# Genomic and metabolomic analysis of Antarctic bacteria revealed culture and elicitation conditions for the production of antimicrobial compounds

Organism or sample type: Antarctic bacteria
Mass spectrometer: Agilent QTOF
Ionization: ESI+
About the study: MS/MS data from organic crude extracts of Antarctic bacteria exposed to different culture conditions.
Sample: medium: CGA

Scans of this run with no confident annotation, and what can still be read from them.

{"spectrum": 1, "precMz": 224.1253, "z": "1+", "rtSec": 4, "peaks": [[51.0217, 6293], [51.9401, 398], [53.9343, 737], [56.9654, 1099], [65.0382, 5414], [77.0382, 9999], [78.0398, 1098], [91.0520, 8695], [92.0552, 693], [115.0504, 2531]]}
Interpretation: The ion is C12H18NO3+. This scan alone may not settle the call.
Assigned peaks: 77.0382 = C6H5+ | 65.0382 = C5H5+ | 51.0217 = C4H3+

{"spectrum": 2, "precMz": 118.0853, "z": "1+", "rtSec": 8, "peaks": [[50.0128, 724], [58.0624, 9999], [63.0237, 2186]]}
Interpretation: The ion is C5H12NO2+. This scan alone may not settle the call. Much of the strong signal is not assigned to this ion.

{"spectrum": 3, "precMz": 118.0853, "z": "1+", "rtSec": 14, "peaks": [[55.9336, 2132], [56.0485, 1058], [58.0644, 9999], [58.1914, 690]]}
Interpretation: The ion is C5H12NO2+.
Assigned peaks: 58.0644 = C3H8N+ loss of C2H4O2 | 56.0485 = C3H6N+ loss of C2H6O2

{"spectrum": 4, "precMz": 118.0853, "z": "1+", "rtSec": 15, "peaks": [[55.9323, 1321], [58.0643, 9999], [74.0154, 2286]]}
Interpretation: Tentative composition C5H12NO2+. Likely class: Carboxylic acids and derivatives.
Assigned peaks: 58.0643 = C3H8N+ loss of C2H4O2

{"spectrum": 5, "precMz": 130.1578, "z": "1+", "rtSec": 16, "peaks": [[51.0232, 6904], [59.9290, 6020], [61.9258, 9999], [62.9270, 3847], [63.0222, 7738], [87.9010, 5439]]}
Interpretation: Tentative composition C8H20N+. This scan alone may not settle the call. Much of the strong signal is not assigned to this ion.

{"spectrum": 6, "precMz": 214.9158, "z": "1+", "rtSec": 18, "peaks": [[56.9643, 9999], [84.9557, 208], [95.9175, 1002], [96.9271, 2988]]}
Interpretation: Reads as inorganic or metal-containing ion.

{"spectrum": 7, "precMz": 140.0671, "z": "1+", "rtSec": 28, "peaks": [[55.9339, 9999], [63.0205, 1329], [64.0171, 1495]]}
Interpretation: The ion is C5H11NNaO2+. This ion alone may not settle the call. Much of the strong signal is not assigned to this ion.

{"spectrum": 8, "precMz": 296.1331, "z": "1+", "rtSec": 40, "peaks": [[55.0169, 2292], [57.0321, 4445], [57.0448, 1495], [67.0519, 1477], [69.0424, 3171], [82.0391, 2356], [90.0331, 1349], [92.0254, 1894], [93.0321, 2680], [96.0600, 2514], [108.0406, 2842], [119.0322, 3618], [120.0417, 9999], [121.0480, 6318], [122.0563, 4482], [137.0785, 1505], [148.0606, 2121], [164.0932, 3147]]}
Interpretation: [M+H]+ of C12H17N5O4, probably N6,N6-Dimethyladenosine, CN(C)c1ncnc2c1ncn2C1OC(CO)C(O)C1O.
Chance of each structure for C12H17N5O4 [M+H]+: N6,N6-Dimethyladenosine, CN(C)c1ncnc2c1ncn2C1OC(CO)C(O)C1O 0.89 | something else 0.11
Assigned peaks: 164.0932 = C7H10N5+ from *n1cnc2c(N(C)C)ncnc21 | 90.0331 = C6H4N+ | 82.0391 = C3H4N3+ | 57.0448 = C2H5N2+ | 55.0169 = C3H3O+

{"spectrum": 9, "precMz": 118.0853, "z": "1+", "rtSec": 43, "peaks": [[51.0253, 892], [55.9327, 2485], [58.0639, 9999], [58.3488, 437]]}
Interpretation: Tentative composition C5H12NO2+.
Assigned peaks: 58.0639 = C3H8N+ loss of C2H4O2

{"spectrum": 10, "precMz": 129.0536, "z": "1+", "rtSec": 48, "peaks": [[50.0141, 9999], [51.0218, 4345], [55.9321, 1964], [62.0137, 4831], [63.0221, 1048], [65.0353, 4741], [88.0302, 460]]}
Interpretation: Ion C6H9O3+, likely [M+H]+ of C6H8O3; structure open.
Chance of each structure for C6H8O3 [M+H]+: 2,5-Bis(hydroxymethyl)furan, OCc1ccc(CO)o1 0.43 | something else 0.57
Assigned peaks: 63.0221 = C5H3+ loss of CH6O3 | 51.0218 = C4H3+ loss of C2H6O3

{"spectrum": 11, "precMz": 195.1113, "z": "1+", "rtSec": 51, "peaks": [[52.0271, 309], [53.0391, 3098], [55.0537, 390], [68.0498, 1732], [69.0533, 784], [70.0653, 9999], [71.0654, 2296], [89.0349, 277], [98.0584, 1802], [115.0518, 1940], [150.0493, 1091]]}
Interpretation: Likely O=C1C2CCCN2C(=O)C2CCCN12 or a close isomer (C10H14N2O2, [M+H]+).
Chance of each structure for C10H14N2O2 [M+H]+: O=C1C2CCCN2C(=O)C2CCCN12 0.72 | C=CCC1NC(=O)C2CCCN2C1=O 0.05 | something else 0.23
Assigned peaks: 98.0584 = C5H8NO+ loss of C5H7NO | 70.0653 = C4H8N+ | 68.0498 = C4H6N+ | 53.0391 = C4H5+

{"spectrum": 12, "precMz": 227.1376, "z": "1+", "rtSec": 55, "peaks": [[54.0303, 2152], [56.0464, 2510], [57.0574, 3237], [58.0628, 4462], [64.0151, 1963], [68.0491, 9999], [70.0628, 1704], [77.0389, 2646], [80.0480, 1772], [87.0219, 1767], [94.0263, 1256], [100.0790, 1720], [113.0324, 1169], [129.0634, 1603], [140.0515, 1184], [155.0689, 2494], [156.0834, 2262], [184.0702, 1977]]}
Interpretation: Tentative composition C11H19N2O3+.
Assigned peaks: 155.0689 = C8H11O3+ loss of C3H8N2 | 80.0480 = C5H6N+ | 77.0389 = C6H5+ | 68.0491 = C4H6N+

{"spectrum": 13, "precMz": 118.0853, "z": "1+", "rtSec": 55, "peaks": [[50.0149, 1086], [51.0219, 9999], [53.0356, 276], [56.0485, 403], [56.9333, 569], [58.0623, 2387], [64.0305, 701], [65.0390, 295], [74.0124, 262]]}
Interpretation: Tentative composition C5H12NO2+.
Assigned peaks: 56.0485 = C3H6N+ loss of C2H6O2 | 51.0219 = C4H3+ loss of CH9NO2

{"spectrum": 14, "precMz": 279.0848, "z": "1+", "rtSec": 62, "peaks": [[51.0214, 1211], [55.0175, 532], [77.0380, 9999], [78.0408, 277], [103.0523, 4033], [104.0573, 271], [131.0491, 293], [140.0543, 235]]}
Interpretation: Ion C14H15O6+, likely [M+H]+ of C14H14O6; structure open.
Assigned peaks: 103.0523 = C8H7+ | 77.0380 = C6H5+ | 55.0175 = C3H3O+ | 51.0214 = C4H3+

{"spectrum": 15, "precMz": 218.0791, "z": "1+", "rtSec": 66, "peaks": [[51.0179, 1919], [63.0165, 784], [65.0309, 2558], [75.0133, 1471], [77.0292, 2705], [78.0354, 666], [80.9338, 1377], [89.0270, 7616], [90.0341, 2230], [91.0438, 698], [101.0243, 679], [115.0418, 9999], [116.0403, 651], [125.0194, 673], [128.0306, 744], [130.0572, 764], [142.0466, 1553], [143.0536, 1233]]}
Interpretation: Small ions: 90.0341 C6H4N+.

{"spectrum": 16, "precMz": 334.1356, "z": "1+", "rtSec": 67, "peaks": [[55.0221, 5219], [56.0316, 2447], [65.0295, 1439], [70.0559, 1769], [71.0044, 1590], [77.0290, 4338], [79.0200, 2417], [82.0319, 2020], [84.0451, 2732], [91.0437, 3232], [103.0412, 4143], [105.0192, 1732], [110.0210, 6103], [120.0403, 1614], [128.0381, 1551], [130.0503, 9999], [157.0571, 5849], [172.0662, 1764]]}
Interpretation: Small ions: 84.0451 C4H6NO+. Often a marker: 84.0451 (glutamate or glutamine fragment); isomers are possible.

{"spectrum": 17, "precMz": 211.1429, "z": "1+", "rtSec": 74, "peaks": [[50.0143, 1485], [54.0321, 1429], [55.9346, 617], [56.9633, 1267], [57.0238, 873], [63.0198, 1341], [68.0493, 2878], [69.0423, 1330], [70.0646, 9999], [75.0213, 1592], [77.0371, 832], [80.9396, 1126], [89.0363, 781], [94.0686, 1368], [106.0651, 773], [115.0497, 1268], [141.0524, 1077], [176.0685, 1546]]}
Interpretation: Ion C11H19N2O2+, likely [M+H]+ of C11H18N2O2; structure open.
Assigned peaks: 115.0497 = C4H7N2O2+ loss of C7H12 | 106.0651 = C7H8N+ | 77.0371 = C6H5+ | 70.0646 = C4H8N+ | 68.0493 = C4H6N+ | 54.0321 = C3H4N+

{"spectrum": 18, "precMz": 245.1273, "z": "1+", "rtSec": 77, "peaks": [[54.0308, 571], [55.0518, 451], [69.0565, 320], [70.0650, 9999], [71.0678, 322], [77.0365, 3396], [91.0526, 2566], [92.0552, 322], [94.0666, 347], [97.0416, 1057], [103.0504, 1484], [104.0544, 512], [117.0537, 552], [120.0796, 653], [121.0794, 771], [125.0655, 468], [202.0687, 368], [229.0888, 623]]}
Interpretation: Ion C14H17N2O2+, likely [M+H]+ of C14H16N2O2; structure open. This scan alone may not settle the call.
Assigned peaks: 120.0796 = C8H10N+ | 103.0504 = C3H7N2O2+ | 91.0526 = C7H7+ | 70.0650 = C4H8N+

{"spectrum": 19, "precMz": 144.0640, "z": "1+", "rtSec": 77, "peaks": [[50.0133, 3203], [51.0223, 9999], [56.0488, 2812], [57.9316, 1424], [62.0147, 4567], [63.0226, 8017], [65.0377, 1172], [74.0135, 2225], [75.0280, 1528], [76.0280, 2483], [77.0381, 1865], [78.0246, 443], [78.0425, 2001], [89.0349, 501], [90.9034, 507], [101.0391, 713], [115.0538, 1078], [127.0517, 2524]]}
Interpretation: Tentative composition C6H10NO3+.
Assigned peaks: 65.0377 = C5H5+ loss of CH5NO3 | 63.0226 = C5H3+ loss of CH7NO3 | 56.0488 = C3H6N+ loss of C3H4O3 | 51.0223 = C4H3+ loss of C2H7NO3

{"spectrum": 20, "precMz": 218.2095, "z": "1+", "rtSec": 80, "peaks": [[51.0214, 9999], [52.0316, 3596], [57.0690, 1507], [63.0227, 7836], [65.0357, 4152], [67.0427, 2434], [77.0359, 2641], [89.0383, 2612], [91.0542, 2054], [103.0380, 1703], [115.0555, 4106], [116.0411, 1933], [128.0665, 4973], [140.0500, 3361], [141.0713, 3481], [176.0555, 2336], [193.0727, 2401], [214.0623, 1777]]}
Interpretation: Tentative composition C12H28NO2+. This scan alone may not settle the call.

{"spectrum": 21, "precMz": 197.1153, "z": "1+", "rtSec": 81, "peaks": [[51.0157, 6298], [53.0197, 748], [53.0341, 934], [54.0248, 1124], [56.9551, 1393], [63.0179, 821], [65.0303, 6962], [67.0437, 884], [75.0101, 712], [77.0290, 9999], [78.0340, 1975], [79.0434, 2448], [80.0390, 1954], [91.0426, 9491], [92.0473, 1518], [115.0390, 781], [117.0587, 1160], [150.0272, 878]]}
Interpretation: The ion is C11H17O3+. This scan alone may not settle the call. Much of the strong signal is not assigned to this ion.

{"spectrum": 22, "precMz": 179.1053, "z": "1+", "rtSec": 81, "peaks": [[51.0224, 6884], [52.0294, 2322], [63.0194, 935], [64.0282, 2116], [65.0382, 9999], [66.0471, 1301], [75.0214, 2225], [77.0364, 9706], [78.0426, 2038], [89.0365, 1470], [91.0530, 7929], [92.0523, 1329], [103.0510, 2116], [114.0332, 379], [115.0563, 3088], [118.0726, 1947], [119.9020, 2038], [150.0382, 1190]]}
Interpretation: Ion C11H15O2+, likely [M+H]+ of C11H14O2; structure open. This scan alone may not settle the call.
Assigned peaks: 91.0530 = C7H7+ loss of C4H8O2 | 65.0382 = C5H5+ | 51.0224 = C4H3+

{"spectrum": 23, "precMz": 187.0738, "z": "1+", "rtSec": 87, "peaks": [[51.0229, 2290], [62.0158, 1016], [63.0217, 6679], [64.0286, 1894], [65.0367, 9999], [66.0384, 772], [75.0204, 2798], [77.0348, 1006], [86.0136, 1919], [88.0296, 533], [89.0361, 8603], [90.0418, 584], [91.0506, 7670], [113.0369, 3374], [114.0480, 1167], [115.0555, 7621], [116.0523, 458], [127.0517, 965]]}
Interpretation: Tentative composition C12H11O2+. This ion alone may not settle the call. Much of the strong signal is not assigned to this ion.

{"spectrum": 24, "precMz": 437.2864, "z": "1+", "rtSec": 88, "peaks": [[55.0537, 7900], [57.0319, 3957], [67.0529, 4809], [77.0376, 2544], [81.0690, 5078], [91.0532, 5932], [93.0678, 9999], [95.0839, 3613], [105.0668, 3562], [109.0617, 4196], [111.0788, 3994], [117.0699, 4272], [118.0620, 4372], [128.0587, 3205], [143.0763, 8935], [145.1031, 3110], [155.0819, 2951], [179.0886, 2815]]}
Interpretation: The ion is C25H41O6+. This scan alone may not settle the call. Much of the strong signal is not assigned to this ion.

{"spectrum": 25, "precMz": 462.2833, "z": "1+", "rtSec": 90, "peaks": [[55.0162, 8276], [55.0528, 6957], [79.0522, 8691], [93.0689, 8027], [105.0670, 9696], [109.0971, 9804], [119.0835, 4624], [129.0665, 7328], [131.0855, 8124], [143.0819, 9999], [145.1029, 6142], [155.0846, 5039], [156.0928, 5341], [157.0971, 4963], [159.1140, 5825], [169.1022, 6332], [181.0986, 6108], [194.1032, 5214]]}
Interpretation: The ion is C26H40NO6+.
